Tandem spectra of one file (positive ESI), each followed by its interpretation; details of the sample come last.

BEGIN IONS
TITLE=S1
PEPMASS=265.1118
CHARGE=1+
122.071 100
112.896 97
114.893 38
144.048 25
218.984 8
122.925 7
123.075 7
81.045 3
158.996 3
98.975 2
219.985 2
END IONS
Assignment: Ion formula C12H17N4OS+; adduct and structure open. A better scan would help confirm this. Much of the strong signal is not assigned to this ion. RT 0.2 min.

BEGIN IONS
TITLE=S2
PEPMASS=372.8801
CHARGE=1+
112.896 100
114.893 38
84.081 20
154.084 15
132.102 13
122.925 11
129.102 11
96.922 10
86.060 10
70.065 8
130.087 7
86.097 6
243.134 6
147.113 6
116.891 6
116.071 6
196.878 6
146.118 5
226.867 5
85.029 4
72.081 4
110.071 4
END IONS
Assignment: Likely inorganic or metal-containing ion. A better scan would help confirm this. RT 0.2 min.

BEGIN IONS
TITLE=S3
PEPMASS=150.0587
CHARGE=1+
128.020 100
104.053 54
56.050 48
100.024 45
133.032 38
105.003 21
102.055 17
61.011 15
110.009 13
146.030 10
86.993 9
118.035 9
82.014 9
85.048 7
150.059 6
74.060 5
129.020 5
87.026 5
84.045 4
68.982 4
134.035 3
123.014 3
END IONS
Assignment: Ion formula C5H12NO2S+; adduct and structure open. Much of the strong signal is not assigned to this ion. RT 0.3 min.

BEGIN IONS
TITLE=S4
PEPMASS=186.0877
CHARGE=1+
186.088 100 C7H12N3O3+ (precursor)
113.000 21
140.082 13 C6H10N3O+
72.081 13 C4H10N+
128.071 12 C6H10NO2+
142.087 8
115.050 8 C4H7N2O2+
114.066 8 C4H8N3O+
84.045 7 C4H6NO+
158.093 7 C6H12N3O2+
128.951 7
142.050 7 C6H8NO3+
126.055 7 C6H8NO2+
87.055 7 C3H7N2O+
140.107 6
168.077 6 C7H10N3O2+
70.065 6 C4H8N+
119.975 5
116.071 5 C5H10NO2+
114.055 5 C5H8NO2+
146.962 5
100.076 5 C5H10NO+
END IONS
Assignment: Tentative composition C7H12N3O3+. RT 0.3 min.

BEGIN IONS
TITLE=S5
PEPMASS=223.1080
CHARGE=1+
101.060 100 C5H9O2+
223.108 90 C11H15N2O3+ (precursor)
123.056 78 C6H7N2O+
55.055 51 C4H7+
124.040 50 C6H6NO2+
83.049 19 C5H7O+
164.071 8 C9H10NO2+
59.050 8 C3H7O+
70.065 7 C4H8N+
206.081 7 C11H12NO3+
178.086 7 C10H12NO2+
84.081 6 C5H10N+
155.975 6
165.055 5 C9H9O3+
86.097 5 C5H12N+
72.081 4
102.063 4
205.097 4
93.070 3
166.050 3
200.973 3
87.044 3
END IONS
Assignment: Tentatively 5-(3-carbamoylpyridin-1-ium-1-yl)pentanoic acid, NC(=O)c1ccc[n+](CCCCC(=O)O)c1 (C11H15N2O3, [M]+). RT 0.3 min.
Chance of each structure for C11H15N2O3 [M]+: 5-(3-carbamoylpyridin-1-ium-1-yl)pentanoic acid, NC(=O)c1ccc[n+](CCCCC(=O)O)c1, p=0.52; 5-(4-carbamoylpyridin-1-ium-1-yl)pentanoic acid, NC(=O)c1cc[n+](CCCCC(=O)O)cc1, p=0.12; none of these, p=0.36

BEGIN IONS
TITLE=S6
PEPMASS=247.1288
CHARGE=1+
86.097 100 C5H12N+
72.081 35 C4H10N+
230.139 19
183.113 19 C9H15N2O2+
247.128 17 C10H19N2O5+ (precursor)
84.081 12 C5H10N+
84.045 11 C4H6NO+
229.119 11 C10H17N2O4+
204.087 10 C8H14NO5+
186.076 10 C8H12NO4+
130.087 10 C6H12NO2+
148.061 9 C5H10NO4+
228.134 9
118.087 9 C5H12NO2+
70.065 7 C4H8N+
230.103 7 C10H16NO5+
86.060 6 C4H8NO+
130.050 6 C5H8NO3+
101.060 6 C5H9O2+
112.076 6 C6H10NO+
87.100 6
69.070 5 C5H9+
END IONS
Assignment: Ion C10H19N2O5+, likely [M+H]+ of C10H18N2O5; structure open. Class: Carboxylic acids and derivatives. RT 0.3 min.
Chance of each structure for C10H18N2O5 [M+H]+: Ile-Asp, CCC(C)C(N)C(=O)NC(CC(=O)O)C(=O)O, p=0.13; Leu-Asp, CC(C)CC(N)C(=O)NC(CC(=O)O)C(=O)O, p=0.11; Asp-Ile, CCC(C)C(NC(=O)C(N)CC(=O)O)C(=O)O, p=0.07; none of these, p=0.69

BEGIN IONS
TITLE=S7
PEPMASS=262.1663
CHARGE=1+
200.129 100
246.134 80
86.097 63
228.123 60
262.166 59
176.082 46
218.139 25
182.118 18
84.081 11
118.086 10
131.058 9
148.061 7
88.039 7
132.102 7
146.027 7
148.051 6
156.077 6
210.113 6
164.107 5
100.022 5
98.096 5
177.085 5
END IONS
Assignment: Low-mass fragments fit 148.061 C5H10NO4+, 132.102 C6H14NO2+, 118.086 C5H12NO2+, 98.096 C6H12N+, 88.039 C3H6NO2+, 86.097 C5H12N+, 84.081 C5H10N+. Often a marker: 86.097 (leucine or isoleucine immonium); isomers are possible. No formula scored well. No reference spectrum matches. RT 0.4 min.

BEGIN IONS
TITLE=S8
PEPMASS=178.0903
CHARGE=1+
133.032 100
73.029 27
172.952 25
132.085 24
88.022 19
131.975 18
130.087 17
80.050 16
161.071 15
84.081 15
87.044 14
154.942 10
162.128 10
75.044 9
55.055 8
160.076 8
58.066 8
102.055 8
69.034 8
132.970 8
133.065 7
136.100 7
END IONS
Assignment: Neutral losses: C2H7N to 133.032, CH2O2 to 132.085, CH4S to 130.087. Ranked ion formulas (unconfirmed): C7H16NO2S+, score 0.54. The first would be C7H15NO2S as [M+H]+. If C7H16NO2S+: peaks explained: 133.032 C5H9O2S+, 132.085 C6H14NS+, 130.087 C6H12NO2+, 102.055 C4H8NO2+, 88.022 C3H6NS+, 87.044 C4H7O2+, 84.081 C5H10N+, 80.050 C5H6N+, 75.044 C3H7O2+, 73.029 C3H5O2+, 69.034 C4H5O+, 58.066 C3H8N+, 55.055 C4H7+. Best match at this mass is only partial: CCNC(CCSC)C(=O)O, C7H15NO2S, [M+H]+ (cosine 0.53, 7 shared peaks). RT 0.4 min.

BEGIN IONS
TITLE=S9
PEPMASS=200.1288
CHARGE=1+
84.081 100 C5H10N+
200.129 39 C10H18NO3+ (precursor)
156.066 12 C7H10NO3+
154.123 9 C9H16NO+
128.071 9 C6H10NO2+
72.081 8 C4H10N+
131.975 7
85.084 6
184.061 5
70.065 5 C4H8N+
84.045 5 C4H6NO+
114.103 5
182.082 4
142.050 4
128.951 4
154.087 3
171.088 3
114.055 3
177.957 3
159.969 3
128.119 3
184.097 3
END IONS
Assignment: Ion C10H18NO3+, likely [M+H]+ of C10H17NO3; structure open. RT 0.4 min.
Chance of each structure for C10H17NO3 [M+H]+: 1-(butanoylamino)cyclopentane-1-carboxylic acid, CCCC(=O)NC1(C(=O)O)CCCC1, p=0.18; none of these, p=0.82

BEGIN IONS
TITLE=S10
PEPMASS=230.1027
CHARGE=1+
230.103 100 C10H16NO5+ (precursor)
138.103 63
81.034 54 C5H5O+
212.092 25 C10H14NO4+
98.060 24 C5H8NO+
193.098 24
70.065 24 C4H8N+
182.082 23 C9H12NO3+
140.071 23 C7H10NO2+
211.108 22
86.060 20 C4H8NO+
100.076 19 C5H10NO+
86.097 18 C5H12N+
194.082 18 C10H12NO3+
175.087 18
152.071 15 C8H10NO2+
111.045 11 C6H7O2+
142.087 9 C7H12NO2+
72.081 9 C4H10N+
186.077 9 C8H12NO4+
96.045 9 C5H6NO+
114.092 8 C6H12NO+
END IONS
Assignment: Ion formula C10H16NO5+; adduct and structure open. RT 0.4 min.

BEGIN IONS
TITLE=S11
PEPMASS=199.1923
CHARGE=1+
199.192 100 C10H23N4+ (precursor)
72.081 73 C4H10N+
114.103 46 C5H12N3+
128.119 30 C6H14N3+
60.056 25
181.097 25
163.087 23
69.070 17 C5H9+
128.951 14
89.107 11 C4H13N2+
131.129 11 C5H15N4+
84.081 8 C5H10N+
182.165 7 C10H20N3+
131.975 7
146.962 6
158.962 6
182.082 5
97.076 4 C5H9N2+
151.087 4
86.096 4 C5H12N+
159.970 4
135.946 4
END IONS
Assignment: Tentatively 1-(4-aminobutyl)-2-(3-methylbut-2-enyl)guanidine, CC(C)=CCNC(=N)NCCCCN (C10H22N4, [M+H]+). Class: Organonitrogen compounds. RT 0.4 min.
Chance of each structure for C10H22N4 [M+H]+: 1-(4-aminobutyl)-2-(3-methylbut-2-enyl)guanidine, CC(C)=CCNC(=N)NCCCCN, p=0.51; C=CC(C)(C)NC(=N)NCCCCN (in silico), p=0.04; none of these, p=0.45

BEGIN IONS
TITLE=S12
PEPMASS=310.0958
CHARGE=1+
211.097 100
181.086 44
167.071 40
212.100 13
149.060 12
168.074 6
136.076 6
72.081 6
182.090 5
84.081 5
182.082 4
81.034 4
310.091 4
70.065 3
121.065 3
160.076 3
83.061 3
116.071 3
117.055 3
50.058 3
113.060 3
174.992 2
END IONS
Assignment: Low-mass fragments fit 167.071 C9H11O3+, 136.076 C8H10NO+, 84.081 C5H10N+, 72.081 C4H10N+. Ranked ion formulas (unconfirmed): C11H20NO7S+, score 0.38. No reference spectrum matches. RT 0.4 min.

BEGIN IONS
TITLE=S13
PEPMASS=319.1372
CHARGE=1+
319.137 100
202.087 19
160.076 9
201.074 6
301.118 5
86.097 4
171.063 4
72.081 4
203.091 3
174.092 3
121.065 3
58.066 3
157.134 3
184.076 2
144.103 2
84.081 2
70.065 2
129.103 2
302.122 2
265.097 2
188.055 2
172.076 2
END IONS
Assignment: Low-mass fragments fit 157.134 C8H17N2O+, 144.103 C7H14NO2+, 121.065 C8H9O+, 86.097 C5H12N+, 84.081 C5H10N+, 72.081 C4H10N+, 70.065 C4H8N+, 58.066 C3H8N+. Often a marker: 86.097 (leucine or isoleucine immonium); isomers are possible. No formula scored well. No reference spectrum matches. RT 0.4 min.

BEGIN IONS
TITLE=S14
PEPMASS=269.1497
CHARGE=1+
269.150 100 C13H21N2O4+ (precursor)
169.097 21 C8H13N2O2+
153.041 15
69.045 15 C3H5N2+
211.108 11 C10H15N2O3+
101.060 8 C5H9O2+
55.055 6 C4H7+
84.081 4 C5H10N+
83.049 2 C5H7O+
117.055 2 C5H9O3+
207.113 2 C11H15N2O2+
137.046 2
224.139 2
155.043 2
236.092 2
116.071 2 C5H10NO2+
197.092 2 C9H13N2O3+
251.140 2 C13H19N2O3+
70.065 1 C4H8N+
223.108 1 C11H15N2O3+
71.049 1
114.055 1 C5H8NO2+
END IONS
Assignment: Tentative composition C13H21N2O4+. RT 0.5 min.
Chance of each structure for C13H21N2O4 [M]+: O=C(O)CCCCn1cc[n+](CCCCC(=O)O)c1 (in silico), p=0.17; none of these, p=0.83

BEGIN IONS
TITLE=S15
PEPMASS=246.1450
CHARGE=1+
246.144 100 C10H20N3O4+ (precursor)
224.927 37
86.097 27 C5H12N+
166.086 26 C9H12NO2+
100.076 23 C5H10NO+
212.092 23
229.119 17 C10H17N2O4+
101.060 16 C5H9O2+
118.087 15 C5H12NO2+
116.071 13 C5H10NO2+
70.065 13 C4H8N+
87.055 12 C3H7N2O+
141.103 11 C7H13N2O+
104.071 11 C4H10NO2+
124.087 11 C6H10N3+
132.102 10 C6H14NO2+
69.070 10 C5H9+
200.092 9 C9H14NO4+
200.038 8
187.108 7 C8H15N2O3+
87.044 7 C4H7O2+
184.098 7 C9H14NO3+
END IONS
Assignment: Ion C10H20N3O4+, likely [M+H]+ of C10H19N3O4; structure open. Class: Carboxylic acids and derivatives. RT 0.5 min.
Chance of each structure for C10H19N3O4 [M+H]+: Asn-Leu, CC(C)CC(NC(=O)C(N)CC(N)=O)C(=O)O, p=0.14; leucylasparagine, CC(C)CC(N)C(=O)NC(CC(N)=O)C(=O)O, p=0.03; none of these, p=0.83

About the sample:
Sample origin: Homo sapiens
MS platform: Q Exactive
Preparation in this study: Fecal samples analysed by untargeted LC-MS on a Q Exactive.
Material: feces
Clinical group: inflammatory bowel disease
Study: IBD Stool Samples Metabolomics
Tags: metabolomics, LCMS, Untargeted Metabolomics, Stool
